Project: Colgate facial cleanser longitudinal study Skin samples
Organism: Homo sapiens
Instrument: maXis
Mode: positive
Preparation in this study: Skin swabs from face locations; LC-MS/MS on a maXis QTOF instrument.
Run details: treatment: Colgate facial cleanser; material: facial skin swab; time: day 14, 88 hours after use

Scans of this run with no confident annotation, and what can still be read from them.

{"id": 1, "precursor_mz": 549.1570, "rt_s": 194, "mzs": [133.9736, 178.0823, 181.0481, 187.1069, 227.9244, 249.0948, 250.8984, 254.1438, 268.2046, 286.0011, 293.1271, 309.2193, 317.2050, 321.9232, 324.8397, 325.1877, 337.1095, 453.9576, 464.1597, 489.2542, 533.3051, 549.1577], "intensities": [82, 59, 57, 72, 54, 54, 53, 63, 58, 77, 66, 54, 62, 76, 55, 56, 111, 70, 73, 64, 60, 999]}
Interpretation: Tentative composition C24H30NaO13+. This scan alone may not settle the call.

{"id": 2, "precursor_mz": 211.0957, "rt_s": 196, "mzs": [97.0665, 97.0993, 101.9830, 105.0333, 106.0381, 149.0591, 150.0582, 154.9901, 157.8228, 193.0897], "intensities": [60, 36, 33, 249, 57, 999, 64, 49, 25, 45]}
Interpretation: Likely 2-(2-Hydroxyethoxy)ethyl benzoate, O=C(OCCOCCO)c1ccccc1 (C11H14O4, [M+H]+). This scan alone may not settle the call.
Possible structures for C11H14O4 [M+H]+ (probability): 2-(2-Hydroxyethoxy)ethyl benzoate, O=C(OCCOCCO)c1ccccc1 0.77; other 0.23
Assigned peaks: 105.0333 C7H5O+ benzoyl; 149.0591 C9H9O2+ (*CCOC(=O)c1ccccc1)

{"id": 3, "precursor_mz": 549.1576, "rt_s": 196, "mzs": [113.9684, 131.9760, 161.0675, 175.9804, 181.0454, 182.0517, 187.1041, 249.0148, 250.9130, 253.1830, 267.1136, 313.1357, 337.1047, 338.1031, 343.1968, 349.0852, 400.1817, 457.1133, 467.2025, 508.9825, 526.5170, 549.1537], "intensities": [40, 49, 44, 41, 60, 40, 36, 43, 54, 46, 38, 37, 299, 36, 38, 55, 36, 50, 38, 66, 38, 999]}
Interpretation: Tentative composition C24H30NaO13+. This scan alone may not settle the call.

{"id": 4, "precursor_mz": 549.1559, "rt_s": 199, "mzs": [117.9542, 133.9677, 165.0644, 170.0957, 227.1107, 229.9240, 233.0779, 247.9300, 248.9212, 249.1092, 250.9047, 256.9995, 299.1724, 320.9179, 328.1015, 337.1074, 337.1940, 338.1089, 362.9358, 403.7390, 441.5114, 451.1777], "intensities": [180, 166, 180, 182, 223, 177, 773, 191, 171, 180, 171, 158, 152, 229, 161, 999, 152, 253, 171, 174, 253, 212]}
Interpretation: Tentative composition C24H30NaO13+. This scan alone may not settle the call. Much of the strong signal is not assigned to this ion.

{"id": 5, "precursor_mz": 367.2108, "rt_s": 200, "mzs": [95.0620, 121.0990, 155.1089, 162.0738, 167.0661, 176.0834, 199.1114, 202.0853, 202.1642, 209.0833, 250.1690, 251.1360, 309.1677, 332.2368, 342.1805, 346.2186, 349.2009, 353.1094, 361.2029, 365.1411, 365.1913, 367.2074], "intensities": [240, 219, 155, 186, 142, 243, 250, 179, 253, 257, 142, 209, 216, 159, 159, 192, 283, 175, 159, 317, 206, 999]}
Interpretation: Tentative composition C18H32NaO6+. This scan alone may not settle the call.

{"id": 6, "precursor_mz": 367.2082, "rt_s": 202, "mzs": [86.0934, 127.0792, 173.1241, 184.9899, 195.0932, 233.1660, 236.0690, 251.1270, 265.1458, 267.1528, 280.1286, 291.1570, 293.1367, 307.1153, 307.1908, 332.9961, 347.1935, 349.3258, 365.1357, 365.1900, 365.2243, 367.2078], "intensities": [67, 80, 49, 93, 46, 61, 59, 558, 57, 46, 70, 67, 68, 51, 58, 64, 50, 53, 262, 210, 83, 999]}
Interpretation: Tentative composition C18H32NaO6+.

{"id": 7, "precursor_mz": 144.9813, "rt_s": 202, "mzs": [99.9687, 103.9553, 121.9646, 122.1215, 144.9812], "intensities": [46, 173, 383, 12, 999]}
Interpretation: Tentative composition C2H7ClO3P+.

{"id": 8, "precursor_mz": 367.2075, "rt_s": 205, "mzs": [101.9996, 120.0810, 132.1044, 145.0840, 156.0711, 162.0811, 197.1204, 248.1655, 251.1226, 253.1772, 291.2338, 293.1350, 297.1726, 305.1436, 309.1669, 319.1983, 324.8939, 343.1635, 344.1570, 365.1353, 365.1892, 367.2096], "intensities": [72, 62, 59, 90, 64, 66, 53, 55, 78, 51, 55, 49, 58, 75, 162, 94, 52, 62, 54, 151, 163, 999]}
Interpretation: Low-mass fragments fit 120.0810 C8H10N+. Possible markers: 120.0810 (phenylalanine immonium).

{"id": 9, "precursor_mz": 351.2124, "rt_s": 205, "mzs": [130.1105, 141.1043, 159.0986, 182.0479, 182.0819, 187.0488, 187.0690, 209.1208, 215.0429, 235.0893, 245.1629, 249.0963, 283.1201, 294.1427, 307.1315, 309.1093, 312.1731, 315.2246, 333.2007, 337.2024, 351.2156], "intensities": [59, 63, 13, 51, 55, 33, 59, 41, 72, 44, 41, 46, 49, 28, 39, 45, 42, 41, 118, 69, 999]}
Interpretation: Tentative composition C18H32NaO5+. This ion alone may not settle the call.

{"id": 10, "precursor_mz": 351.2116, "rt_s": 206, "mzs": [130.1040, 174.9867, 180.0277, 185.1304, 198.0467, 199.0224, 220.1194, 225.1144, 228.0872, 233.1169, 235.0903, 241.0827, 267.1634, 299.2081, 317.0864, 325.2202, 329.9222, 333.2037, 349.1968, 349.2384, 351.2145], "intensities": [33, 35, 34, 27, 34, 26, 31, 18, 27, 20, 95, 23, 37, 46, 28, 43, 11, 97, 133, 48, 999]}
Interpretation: Tentative composition C18H32NaO5+. This ion alone may not settle the call.

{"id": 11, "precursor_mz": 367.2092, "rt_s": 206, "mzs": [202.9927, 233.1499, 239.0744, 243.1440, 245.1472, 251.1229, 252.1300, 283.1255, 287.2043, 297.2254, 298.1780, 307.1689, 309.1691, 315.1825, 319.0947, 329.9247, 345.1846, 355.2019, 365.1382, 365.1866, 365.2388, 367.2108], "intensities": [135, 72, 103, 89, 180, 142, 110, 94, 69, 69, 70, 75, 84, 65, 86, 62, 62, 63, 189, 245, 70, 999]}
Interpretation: Tentative composition C18H32NaO6+. This scan alone may not settle the call.

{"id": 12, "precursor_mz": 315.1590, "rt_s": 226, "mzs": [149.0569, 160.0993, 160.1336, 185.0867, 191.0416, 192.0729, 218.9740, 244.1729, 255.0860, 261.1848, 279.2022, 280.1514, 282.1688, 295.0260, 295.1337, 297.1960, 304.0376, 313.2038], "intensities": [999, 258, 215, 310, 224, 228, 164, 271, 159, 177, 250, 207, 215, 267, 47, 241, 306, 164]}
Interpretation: The ion is C19H23O4+. This scan alone may not settle the call. Much of the strong signal is not assigned to this ion.

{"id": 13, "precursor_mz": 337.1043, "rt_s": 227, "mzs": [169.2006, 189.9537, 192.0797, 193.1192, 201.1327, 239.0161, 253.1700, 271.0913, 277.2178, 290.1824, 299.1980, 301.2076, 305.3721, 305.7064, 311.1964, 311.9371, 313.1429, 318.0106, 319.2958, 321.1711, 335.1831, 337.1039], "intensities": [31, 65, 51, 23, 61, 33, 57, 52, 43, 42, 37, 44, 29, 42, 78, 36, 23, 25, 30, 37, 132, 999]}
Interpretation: Tentative composition C18H18NaO5+. This ion alone may not settle the call.

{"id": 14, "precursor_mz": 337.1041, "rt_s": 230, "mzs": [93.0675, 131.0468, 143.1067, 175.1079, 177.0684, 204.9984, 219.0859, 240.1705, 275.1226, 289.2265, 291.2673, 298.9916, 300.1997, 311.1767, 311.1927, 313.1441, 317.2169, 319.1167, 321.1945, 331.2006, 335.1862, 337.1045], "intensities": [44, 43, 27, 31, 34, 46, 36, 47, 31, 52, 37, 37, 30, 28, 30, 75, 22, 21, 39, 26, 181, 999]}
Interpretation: The ion is C18H18NaO5+. This ion alone may not settle the call.

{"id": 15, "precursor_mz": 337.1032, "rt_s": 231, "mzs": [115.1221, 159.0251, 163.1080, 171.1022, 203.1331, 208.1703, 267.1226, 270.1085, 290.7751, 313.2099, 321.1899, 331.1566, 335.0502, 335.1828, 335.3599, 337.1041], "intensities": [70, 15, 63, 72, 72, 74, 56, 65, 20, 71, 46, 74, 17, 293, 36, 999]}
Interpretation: Tentative composition C18H18NaO5+. This ion alone may not settle the call.

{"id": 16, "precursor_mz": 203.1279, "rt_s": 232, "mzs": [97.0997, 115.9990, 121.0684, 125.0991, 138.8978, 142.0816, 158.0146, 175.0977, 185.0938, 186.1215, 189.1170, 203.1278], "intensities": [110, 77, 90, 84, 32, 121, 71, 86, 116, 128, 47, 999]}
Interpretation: The ion is C10H19O4+. This scan alone may not settle the call.

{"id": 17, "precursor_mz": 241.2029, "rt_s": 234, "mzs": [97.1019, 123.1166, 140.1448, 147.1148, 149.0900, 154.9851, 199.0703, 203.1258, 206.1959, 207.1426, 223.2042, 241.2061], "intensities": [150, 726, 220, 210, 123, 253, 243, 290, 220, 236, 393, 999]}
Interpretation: Not annotated.

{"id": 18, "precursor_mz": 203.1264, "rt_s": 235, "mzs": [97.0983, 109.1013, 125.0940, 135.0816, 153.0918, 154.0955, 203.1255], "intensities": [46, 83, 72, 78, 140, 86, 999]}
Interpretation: The ion is C10H19O4+. This scan alone may not settle the call.

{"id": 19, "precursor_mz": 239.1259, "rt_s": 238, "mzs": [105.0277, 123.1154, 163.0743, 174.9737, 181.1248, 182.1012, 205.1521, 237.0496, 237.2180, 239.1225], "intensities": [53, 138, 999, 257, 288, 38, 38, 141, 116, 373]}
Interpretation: C13H19O4+; most likely C13H18O4 as [M+H]+. No structure assigned. This scan alone may not settle the call.
Assigned peaks: 123.1154 C9H15+; 163.0743 C10H11O2+

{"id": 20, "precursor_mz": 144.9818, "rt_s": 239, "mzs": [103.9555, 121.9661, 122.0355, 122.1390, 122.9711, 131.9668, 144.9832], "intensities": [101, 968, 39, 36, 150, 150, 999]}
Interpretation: Tentative composition C5H2N2NaS+. This scan alone may not settle the call. Much of the strong signal is not assigned to this ion.

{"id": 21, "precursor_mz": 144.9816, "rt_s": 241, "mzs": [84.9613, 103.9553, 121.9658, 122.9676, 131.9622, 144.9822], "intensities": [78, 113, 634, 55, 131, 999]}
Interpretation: Reads as inorganic or metal-containing ion.

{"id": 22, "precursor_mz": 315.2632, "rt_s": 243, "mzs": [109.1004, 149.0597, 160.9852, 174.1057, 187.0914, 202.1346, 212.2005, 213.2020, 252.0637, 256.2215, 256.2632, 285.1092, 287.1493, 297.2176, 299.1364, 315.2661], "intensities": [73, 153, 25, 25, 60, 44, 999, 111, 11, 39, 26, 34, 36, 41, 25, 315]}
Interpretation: [M+H]+ of C17H34N2O3; best candidate, uncertain: carboxymethyl-[3-(decanoylamino)propyl]-dimethylazanium, CCCCCCCCCC(=O)NCCC[N+](C)(C)CC(=O)O. This scan alone may not settle the call.
Possible structures for C17H35N2O3 [M+H]+ (probability): carboxymethyl-[3-(decanoylamino)propyl]-dimethylazanium, CCCCCCCCCC(=O)NCCC[N+](C)(C)CC(=O)O 0.68; other 0.32
Assigned peaks: 109.1004 C8H13+; 149.0597 C9H9O2+; 212.2005 C13H26NO+; 315.2661 C17H35N2O3+ precursor
